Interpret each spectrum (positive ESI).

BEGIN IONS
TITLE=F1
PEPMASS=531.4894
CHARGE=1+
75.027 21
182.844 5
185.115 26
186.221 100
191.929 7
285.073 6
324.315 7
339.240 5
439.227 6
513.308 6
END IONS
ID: Candidate ion formulas, none certain: C34H63N2O2+, score 0.08. Retention 13.9 min.

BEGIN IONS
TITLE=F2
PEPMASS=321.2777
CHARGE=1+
57.070 42 C4H9+
69.070 13 C5H9+
71.086 14 C5H11+
81.070 7 C6H9+
85.101 12 C6H13+
111.044 17 C6H7O2+
186.221 45
248.277 7
290.953 8
321.278 100 C21H37O2+ (precursor)
END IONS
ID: C21H37O2+; most likely C21H36O2 as [M+H]+. No structure assigned. Confidence 0.72. Retention 13.9 min.
Candidates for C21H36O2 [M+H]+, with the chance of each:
  Adipostatin A, CCCCCCCCCCCCCCCc1cc(O)cc(O)c1 0.15
  4-pentadecoxyphenol, CCCCCCCCCCCCCCCOc1ccc(O)cc1 0.06
  2-decoxy-4-pentylphenol, CCCCCCCCCCOc1cc(CCCCC)ccc1O 0.04
  something else 0.75

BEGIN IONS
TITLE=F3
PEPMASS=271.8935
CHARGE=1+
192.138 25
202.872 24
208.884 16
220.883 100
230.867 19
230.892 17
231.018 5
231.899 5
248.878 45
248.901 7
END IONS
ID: Reads as inorganic or metal-containing ion. Confidence 0.80. Retention 14.2 min.

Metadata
The study covers: Bacteria, Fungi
Acquired on: Q Exactive Plus
Setting: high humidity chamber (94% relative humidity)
Material: building material coupon swab
Project: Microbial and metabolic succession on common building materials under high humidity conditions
